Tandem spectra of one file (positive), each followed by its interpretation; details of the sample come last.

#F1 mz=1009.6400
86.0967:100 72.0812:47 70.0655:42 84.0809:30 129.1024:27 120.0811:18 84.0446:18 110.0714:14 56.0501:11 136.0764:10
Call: Small ions: 129.1024 C6H13N2O+, 120.0811 C8H10N+, 110.0714 C5H8N3+, 86.0967 C5H12N+, 84.0809 C5H10N+, 84.0446 C4H6NO+, 72.0812 C4H10N+, 70.0655 C4H8N+. Commonly read as 120.0811 (phenylalanine immonium), 86.0967 (leucine or isoleucine immonium), 84.0809 (lysine or pipecolate immonium), though other structures fit. Elutes at 322 s.

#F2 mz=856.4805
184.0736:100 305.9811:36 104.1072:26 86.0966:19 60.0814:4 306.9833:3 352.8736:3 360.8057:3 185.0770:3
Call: Small ions: 104.1072 C5H14NO+, 86.0966 C5H12N+. Commonly read as 104.1072 (choline), though other structures fit. Elutes at 503 s.

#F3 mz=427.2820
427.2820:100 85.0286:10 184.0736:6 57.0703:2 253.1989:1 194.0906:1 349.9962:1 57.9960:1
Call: Formula candidates: C20H44O7P+ (score 0.30, explains 61%). Small ions: 85.0286 C4H5O2+, 57.0703 C4H9+. Elutes at 450 s.

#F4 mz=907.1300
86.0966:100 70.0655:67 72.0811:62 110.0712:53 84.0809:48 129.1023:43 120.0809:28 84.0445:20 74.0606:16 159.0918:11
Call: Small ions: 159.0918 C10H11N2+, 129.1023 C6H13N2O+, 120.0809 C8H10N+, 110.0712 C5H8N3+, 86.0966 C5H12N+, 84.0809 C5H10N+, 84.0445 C4H6NO+, 74.0606 C3H8NO+, 72.0811 C4H10N+, 70.0655 C4H8N+. Commonly read as 120.0809 (phenylalanine immonium), 110.0712 (histidine immonium), 86.0966 (leucine or isoleucine immonium), though other structures fit. Elutes at 268 s.

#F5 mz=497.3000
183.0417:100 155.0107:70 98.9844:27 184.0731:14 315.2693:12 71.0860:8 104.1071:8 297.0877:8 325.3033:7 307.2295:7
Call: Small ions: 104.1071 C5H14NO+, 71.0860 C5H11+. Elutes at 454 s.

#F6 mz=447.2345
447.2348:100[C23H36NaO7+ precursor] 119.0856:51[C9H11+] 241.0683:23[C9H14NaO6+] 135.0805:17[C9H11O+] 120.0888:7 107.0855:2
Call: Ion formula probably C23H36NaO7+. Another ion of the same compound would help confirm this. Estimated probability 0.68. Elutes at 335 s.

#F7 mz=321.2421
321.2425:100[C20H33O3+ precursor] 293.2110:14[C18H29O3+ loss of C2H4] 81.0704:1[C6H9+] 125.0965:1[C8H13O+] 151.1131:1 151.1750:1 262.2007:1
Call: Ion formula probably C20H33O3+. Estimated probability 0.77. Elutes at 439 s.

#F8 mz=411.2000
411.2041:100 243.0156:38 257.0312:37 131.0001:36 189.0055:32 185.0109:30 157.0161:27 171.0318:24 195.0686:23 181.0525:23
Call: Not annotated. Elutes at 445 s.

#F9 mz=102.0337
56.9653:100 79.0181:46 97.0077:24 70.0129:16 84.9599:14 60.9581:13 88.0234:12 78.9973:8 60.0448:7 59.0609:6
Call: Not annotated. Elutes at 283 s.

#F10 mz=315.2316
315.2321:100[C21H31O2+ precursor] 285.9621:49 229.9345:42 283.2048:38 185.9459:35 241.1950:33[C18H25+ loss of C3H6O2] 131.0855:29[C10H11+] 117.0699:28[C9H9+] 199.1127:26[C14H15O+] 241.9726:23
Call: The ion is C21H31O2+. Estimated probability 0.93. Elutes at 407 s.

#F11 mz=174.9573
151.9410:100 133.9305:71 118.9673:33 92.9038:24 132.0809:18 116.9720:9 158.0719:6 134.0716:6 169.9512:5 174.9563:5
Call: Reads as inorganic or metal-containing ion. Estimated probability 0.80. Elutes at 508 s.

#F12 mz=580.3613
392.2928:100[C20H43NO4P+] 189.0759:83[C8H13O5+] 294.3152:63[C20H40N+] 115.0392:49[C5H7O3+] 87.0442:41[C4H7O2+] 393.2944:10 295.3175:9 57.0341:5[C3H5O+] 171.0655:4 269.0408:4
Call: Ion formula probably C28H55NO9P+. Estimated probability 0.65. Elutes at 427 s.

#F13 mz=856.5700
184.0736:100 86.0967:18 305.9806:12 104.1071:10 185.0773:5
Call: Small ions: 104.1071 C5H14NO+, 86.0967 C5H12N+. Elutes at 492 s.

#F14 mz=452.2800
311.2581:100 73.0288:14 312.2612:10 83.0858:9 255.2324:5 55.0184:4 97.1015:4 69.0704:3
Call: Formula candidates: C28H38NO4+ (score 0.82, explains 70%). If right, neutral C28H37NO4, [M+H]+. If C28H38NO4+: fragment formulas: 255.2324 C16H31O2+, 83.0858 C6H11+, 73.0288 C3H5O2+. Elutes at 357 s.

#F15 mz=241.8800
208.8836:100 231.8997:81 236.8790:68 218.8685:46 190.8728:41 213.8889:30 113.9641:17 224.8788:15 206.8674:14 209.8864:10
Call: Reads as inorganic or metal-containing ion. Estimated probability 0.80. Elutes at 460 s.

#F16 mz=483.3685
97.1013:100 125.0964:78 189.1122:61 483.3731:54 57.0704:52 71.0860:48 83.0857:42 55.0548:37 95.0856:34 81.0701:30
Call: Formula candidates: C28H51O6+ (score 0.88, explains 92%). If right, neutral C28H50O6, [M+H]+. If C28H51O6+: fragment formulas: 189.1122 C9H17O4+, 125.0964 C8H13O+, 97.1013 C7H13+, 95.0856 C7H11+, 83.0857 C6H11+, 81.0701 C6H9+, 71.0860 C5H11+, 57.0704 C4H9+, 55.0548 C4H7+. Elutes at 504 s.

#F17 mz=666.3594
184.0734:100[C5H15NO4P+] 481.3541:59[C28H49O6+] 113.0597:33[C6H9O2+] 141.0549:22[C7H9O3+] 81.0700:11[C6H9+] 95.0857:11[C7H11+] 86.0967:10[C5H12N+] 71.0859:9[C5H11+] 57.0705:7[C4H9+] 71.0498:6[C4H7O+]
Call: Tentatively the lipid PS 25:2;O2 (C31H56NO12P, [M+H]+). Estimated probability 0.78. Elutes at 444 s.

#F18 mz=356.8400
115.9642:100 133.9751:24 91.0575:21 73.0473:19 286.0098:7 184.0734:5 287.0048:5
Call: Reads as inorganic or metal-containing ion. Estimated probability 0.80. Elutes at 495 s.

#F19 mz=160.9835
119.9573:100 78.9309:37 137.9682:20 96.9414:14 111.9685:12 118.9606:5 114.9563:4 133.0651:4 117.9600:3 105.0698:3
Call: Reads as inorganic or metal-containing ion. Estimated probability 0.80. Elutes at 484 s.

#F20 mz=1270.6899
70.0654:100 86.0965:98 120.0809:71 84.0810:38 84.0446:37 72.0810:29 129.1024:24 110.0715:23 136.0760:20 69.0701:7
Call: Small ions: 136.0760 C8H10NO+, 129.1024 C6H13N2O+, 120.0809 C8H10N+, 110.0715 C5H8N3+, 86.0965 C5H12N+, 84.0810 C5H10N+, 84.0446 C4H6NO+, 72.0810 C4H10N+, 70.0654 C4H8N+, 69.0701 C5H9+. Commonly read as 136.0760 (tyrosine immonium), 120.0809 (phenylalanine immonium), 110.0715 (histidine immonium), though other structures fit. Elutes at 280 s.

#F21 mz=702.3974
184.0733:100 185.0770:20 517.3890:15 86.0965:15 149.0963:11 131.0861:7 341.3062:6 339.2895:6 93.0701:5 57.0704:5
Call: Small ions: 149.0963 C10H13O+, 131.0861 C10H11+, 93.0701 C7H9+, 86.0965 C5H12N+, 57.0704 C4H9+. Elutes at 471 s.

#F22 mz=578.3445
390.2768:100[C20H41NO4P+] 189.0758:76[C8H13O5+] 115.0392:47[C5H7O3+] 292.3003:34[C20H38N+] 87.0443:31[C4H7O2+] 437.3275:13[C26H45O5+] 81.0700:7[C6H9+] 67.0548:6[C5H7+] 83.0857:6[C6H11+] 71.0495:6[C4H7O+]
Call: Ion formula probably C28H53NO9P+. Elutes at 399 s.

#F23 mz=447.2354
447.2359:100[C23H36NaO7+ precursor] 319.1515:47[C16H24NaO5+] 268.0923:11 320.1563:4 179.1742:3 394.9805:3 93.0489:2 87.0661:2 69.9782:2
Call: Ion formula probably C23H36NaO7+. Estimated probability 0.82. Elutes at 304 s.

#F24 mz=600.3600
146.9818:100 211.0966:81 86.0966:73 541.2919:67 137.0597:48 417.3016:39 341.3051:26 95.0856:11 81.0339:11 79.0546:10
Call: Small ions: 95.0856 C7H11+, 86.0966 C5H12N+, 81.0339 C5H5O+, 79.0546 C6H7+. Commonly read as 86.0966 (leucine or isoleucine immonium), though other structures fit. Elutes at 407 s.

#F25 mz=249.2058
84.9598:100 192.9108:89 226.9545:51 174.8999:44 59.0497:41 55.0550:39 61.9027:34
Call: Reads as inorganic or metal-containing ion. Estimated probability 0.80. Elutes at 280 s.

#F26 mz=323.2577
88.0394:100 323.2568:56[C20H35O3+ precursor] 93.0700:40[C7H9+] 81.0701:39[C6H9+] 71.0858:34[C5H11+] 95.0854:30[C7H11+] 69.0703:26[C5H9+] 107.0857:16[C8H11+] 67.0546:15[C5H7+] 83.0857:15[C6H11+]
Call: The ion is C20H35O3+. Estimated probability 0.98. Elutes at 405 s.

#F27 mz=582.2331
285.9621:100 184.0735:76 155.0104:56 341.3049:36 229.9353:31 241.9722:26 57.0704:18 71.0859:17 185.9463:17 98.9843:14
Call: Small ions: 71.0859 C5H11+, 57.0704 C4H9+. Elutes at 406 s.

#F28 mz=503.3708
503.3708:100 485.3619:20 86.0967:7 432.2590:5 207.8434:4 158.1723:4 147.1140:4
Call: Precursor loses H2O to 485.3619. Small ions: 86.0967 C5H12N+. Commonly read as 86.0967 (leucine or isoleucine immonium), though other structures fit. Elutes at 507 s.

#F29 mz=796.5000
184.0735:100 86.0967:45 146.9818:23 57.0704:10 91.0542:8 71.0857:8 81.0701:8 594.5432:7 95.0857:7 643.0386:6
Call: Small ions: 95.0857 C7H11+, 91.0542 C7H7+, 86.0967 C5H12N+, 81.0701 C6H9+, 71.0857 C5H11+, 57.0704 C4H9+. Elutes at 492 s.

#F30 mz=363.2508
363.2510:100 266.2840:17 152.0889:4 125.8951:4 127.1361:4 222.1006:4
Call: Ion formula probably C20H36NaO4+. This scan alone may not settle the call. Elutes at 404 s.

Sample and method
Species: Mus musculus
MS platform: Q Exactive
Preparation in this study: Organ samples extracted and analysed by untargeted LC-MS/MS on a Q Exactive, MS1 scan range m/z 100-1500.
Sex: female
Title: ABX 3D Mouse Plates 22-28
Repository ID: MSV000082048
